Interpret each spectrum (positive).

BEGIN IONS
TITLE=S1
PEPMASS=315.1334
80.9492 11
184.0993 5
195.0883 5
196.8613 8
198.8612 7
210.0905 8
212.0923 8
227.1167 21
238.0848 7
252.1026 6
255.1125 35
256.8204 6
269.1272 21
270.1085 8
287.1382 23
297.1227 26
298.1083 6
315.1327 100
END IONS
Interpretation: C17H19N2O4+; most likely C17H18N2O4 as [M+H]+. No structure assigned. Estimated probability 0.80. Eluted at 0.4 min.
Peak assignments: 184.0993 C12H12N2+•; 195.0883 C10H13NO3+•; 210.0905 C14H12NO+; 212.0923 C10H14NO4+; 227.1167 C14H15N2O+; 238.0848 C15H12NO2+; 252.1026 C16H14NO2+; 255.1125 C15H15N2O2+; 269.1272 C16H17N2O2+; 287.1382 C16H19N2O3+; 297.1227 C17H17N2O3+; 298.1083 C17H16NO4+; 315.1327 C17H19N2O4+ (precursor)

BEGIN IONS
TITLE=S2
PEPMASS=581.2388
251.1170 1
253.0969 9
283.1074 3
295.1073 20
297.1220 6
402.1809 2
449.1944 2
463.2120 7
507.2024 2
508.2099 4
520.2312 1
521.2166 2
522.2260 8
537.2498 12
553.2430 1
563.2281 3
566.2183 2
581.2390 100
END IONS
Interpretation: C33H33N4O6+; most likely C33H32N4O6 as [M+H]+. No structure assigned. Class: Tetrapyrroles and derivatives. Estimated probability 0.74. Eluted at 0.4 min.
Peak assignments: 251.1170 C16H15N2O+; 253.0969 C15H13N2O2+; 283.1074 C16H15N2O3+; 295.1073 C17H15N2O3+; 297.1220 C17H17N2O3+; 402.1809 C24H24N3O3+; 507.2024 C30H27N4O4+; 508.2099 C32H30NO5+; 521.2166 C31H29N4O4+; 537.2498 C32H33N4O4+; 553.2430 C32H33N4O5+; 563.2281 C33H31N4O5+; 581.2390 C33H33N4O6+ (precursor)

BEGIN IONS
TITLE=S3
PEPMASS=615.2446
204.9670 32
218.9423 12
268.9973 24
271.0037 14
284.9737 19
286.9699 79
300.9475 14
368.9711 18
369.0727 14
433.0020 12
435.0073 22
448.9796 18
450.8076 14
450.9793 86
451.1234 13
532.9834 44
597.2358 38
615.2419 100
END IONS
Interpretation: Ion formula C33H35N4O8+; adduct and structure open. A better scan would help confirm this. Eluted at 0.4 min.

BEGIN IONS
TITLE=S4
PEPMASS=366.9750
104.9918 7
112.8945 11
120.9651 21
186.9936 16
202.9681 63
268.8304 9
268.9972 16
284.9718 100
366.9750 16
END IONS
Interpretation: Reads as inorganic or metal-containing ion. Estimated probability 0.80. Eluted at 0.4 min.

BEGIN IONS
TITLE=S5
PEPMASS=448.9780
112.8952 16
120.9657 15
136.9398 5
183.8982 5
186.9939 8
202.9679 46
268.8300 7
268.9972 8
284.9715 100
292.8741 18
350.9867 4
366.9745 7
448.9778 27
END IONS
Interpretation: Reads as inorganic or metal-containing ion. Estimated probability 0.80. Eluted at 0.4 min.

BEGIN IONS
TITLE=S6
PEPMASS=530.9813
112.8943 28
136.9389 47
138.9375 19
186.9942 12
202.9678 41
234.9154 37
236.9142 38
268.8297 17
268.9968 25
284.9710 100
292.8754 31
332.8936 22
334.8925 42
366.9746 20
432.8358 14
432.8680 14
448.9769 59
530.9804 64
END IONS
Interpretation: Reads as inorganic or metal-containing ion. Estimated probability 0.80. Eluted at 0.4 min.

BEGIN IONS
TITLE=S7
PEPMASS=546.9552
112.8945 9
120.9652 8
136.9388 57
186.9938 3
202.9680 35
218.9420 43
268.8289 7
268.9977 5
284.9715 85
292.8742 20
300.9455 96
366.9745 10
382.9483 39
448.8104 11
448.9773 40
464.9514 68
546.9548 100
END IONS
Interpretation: Reads as inorganic or metal-containing ion. Estimated probability 0.80. Eluted at 0.4 min.

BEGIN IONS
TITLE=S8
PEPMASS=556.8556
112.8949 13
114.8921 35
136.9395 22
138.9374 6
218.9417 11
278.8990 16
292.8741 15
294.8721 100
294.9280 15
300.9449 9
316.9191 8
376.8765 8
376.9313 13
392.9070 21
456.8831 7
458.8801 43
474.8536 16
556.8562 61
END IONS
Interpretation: Reads as inorganic or metal-containing ion. Estimated probability 0.80. Eluted at 0.4 min.

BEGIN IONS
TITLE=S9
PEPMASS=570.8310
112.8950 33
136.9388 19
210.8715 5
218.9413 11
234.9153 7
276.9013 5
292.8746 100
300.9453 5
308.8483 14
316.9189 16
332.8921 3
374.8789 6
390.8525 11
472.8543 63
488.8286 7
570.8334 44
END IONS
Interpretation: Reads as inorganic or metal-containing ion. Estimated probability 0.80. Eluted at 0.4 min.

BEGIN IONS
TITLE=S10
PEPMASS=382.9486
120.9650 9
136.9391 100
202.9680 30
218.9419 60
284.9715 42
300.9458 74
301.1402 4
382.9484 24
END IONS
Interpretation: Reads as inorganic or metal-containing ion. Estimated probability 0.80. Eluted at 0.4 min.

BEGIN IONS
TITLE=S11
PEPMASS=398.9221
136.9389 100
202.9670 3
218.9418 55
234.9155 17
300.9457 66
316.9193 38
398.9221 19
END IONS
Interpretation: Reads as inorganic or metal-containing ion. Estimated probability 0.80. Eluted at 0.5 min.

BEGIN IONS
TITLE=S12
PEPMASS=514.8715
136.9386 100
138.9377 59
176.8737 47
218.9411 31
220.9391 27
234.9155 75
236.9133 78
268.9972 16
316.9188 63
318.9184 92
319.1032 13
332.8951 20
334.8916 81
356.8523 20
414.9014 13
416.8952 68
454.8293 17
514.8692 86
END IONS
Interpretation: Reads as inorganic or metal-containing ion. Estimated probability 0.80. Eluted at 0.5 min.

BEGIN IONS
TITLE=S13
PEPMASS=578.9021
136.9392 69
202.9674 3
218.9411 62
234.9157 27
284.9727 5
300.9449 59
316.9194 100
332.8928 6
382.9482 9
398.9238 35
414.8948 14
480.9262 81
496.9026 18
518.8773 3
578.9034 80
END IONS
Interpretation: Reads as inorganic or metal-containing ion. Estimated probability 0.80. Eluted at 0.5 min.

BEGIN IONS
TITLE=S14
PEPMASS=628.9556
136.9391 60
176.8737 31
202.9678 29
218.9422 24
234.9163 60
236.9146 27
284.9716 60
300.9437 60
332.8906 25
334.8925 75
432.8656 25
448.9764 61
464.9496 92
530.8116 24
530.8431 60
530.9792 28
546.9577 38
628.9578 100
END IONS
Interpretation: Reads as inorganic or metal-containing ion. Estimated probability 0.80. Eluted at 0.5 min.

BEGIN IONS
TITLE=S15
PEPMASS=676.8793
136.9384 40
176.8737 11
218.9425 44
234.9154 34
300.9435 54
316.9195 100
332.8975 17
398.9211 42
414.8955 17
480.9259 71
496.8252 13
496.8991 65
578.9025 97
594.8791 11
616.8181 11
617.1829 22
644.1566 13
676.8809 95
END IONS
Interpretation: Reads as inorganic or metal-containing ion. Estimated probability 0.80. Eluted at 0.5 min.

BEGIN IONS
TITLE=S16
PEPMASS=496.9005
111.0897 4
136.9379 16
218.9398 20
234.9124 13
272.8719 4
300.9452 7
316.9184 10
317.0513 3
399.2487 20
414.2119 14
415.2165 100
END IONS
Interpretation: Reads as inorganic or metal-containing ion. Estimated probability 0.80. Eluted at 0.5 min.

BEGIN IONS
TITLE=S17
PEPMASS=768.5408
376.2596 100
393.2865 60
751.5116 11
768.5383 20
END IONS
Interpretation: [2M+NH4]+ of C21H33N3O3; best candidate, uncertain: CC(C)(C)C(=O)Nc1cc(NC(=O)C(C)(C)C)cc(NC(=O)C(C)(C)C)c1. Class: Benzene and substituted derivatives. Another ion of the same compound would help confirm this. Estimated probability 0.65. Eluted at 0.6 min.
Peak assignments: 751.5116 C42H67N6O6+; 768.5383 C42H70N7O6+ (precursor)

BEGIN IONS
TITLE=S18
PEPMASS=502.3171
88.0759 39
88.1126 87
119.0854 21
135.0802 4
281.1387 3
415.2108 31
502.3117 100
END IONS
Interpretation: Formula candidates: C29H44NO6+, score 0.63; C22H49NO9P+, score 0.10. Under C29H44NO6+: fragments: 415.2108 C24H31O6+, 135.0802 C9H11O+, 119.0854 C9H11+. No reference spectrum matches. Eluted at 0.7 min.

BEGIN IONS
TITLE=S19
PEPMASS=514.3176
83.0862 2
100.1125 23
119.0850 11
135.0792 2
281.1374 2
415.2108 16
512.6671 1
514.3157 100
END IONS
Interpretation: Small ions: 119.0850 C9H11+, 100.1125 C6H14N+, 83.0862 C6H11+. Formula candidates: C30H44NO6+, score 0.50. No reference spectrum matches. Eluted at 0.7 min.

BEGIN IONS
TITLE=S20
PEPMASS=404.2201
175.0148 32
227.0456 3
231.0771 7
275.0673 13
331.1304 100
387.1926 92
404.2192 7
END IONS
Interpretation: Reads as metal adduct ion. Estimated probability 0.57. Eluted at 0.7 min.

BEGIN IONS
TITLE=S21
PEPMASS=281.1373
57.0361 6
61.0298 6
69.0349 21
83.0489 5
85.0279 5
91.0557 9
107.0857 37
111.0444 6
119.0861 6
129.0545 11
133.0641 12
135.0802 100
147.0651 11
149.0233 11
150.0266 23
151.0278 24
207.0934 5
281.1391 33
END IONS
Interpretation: C15H21O5+; most likely C15H20O5 as [M+H]+. No structure assigned. Estimated probability 0.74. Eluted at 0.7 min.
Peak assignments: 83.0489 C5H7O+; 85.0279 C4H5O2+; 107.0857 C8H11+; 111.0444 C6H7O2+; 119.0861 C9H11+; 129.0545 C6H9O3+; 133.0641 C9H9O+; 135.0802 C9H11O+; 147.0651 C6H11O4+; 149.0233 C8H5O3+; 281.1391 C15H21O5+ (precursor)

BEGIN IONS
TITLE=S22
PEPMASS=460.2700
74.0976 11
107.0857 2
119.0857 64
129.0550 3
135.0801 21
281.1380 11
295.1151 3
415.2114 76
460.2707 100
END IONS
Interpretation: Best ion formula, uncertain: C26H38NO6+. Estimated probability 0.59. Eluted at 0.7 min.
Peak assignments: 119.0857 C9H11+; 135.0801 C9H11O+; 281.1380 C15H21O5+; 415.2114 C24H31O6+; 460.2707 C26H38NO6+ (precursor)

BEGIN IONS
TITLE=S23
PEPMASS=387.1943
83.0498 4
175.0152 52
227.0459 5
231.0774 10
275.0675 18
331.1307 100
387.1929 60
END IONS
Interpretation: Best ion formula, uncertain: C21H27N2O5+. A better scan would help confirm this. Eluted at 0.8 min.

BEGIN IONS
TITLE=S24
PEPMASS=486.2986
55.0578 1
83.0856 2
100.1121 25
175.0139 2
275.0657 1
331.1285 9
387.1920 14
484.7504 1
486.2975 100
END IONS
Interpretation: Small ions: 100.1121 C6H14N+, 83.0856 C6H11+. Formula candidates: C25H45NO6P+, score 0.47. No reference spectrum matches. Eluted at 0.8 min.

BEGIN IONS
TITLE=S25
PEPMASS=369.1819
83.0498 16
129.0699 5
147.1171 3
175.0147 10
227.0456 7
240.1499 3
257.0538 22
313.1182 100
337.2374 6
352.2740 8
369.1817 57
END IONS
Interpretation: Best ion formula, uncertain: C21H25N2O4+. Estimated probability 0.73. Eluted at 0.8 min.
Peak assignments: 83.0498 C5H7O+; 129.0699 C10H9+; 227.0456 C12H7N2O3+; 257.0538 C13H9N2O4+; 313.1182 C17H17N2O4+; 369.1817 C21H25N2O4+ (precursor)

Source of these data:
Organism: Homo sapiens
Preparation in this study: Serum lipid extraction.
Run details: method: LC-QTOF positive mode; material: serum; clinical group: benign multiple sclerosis
Title: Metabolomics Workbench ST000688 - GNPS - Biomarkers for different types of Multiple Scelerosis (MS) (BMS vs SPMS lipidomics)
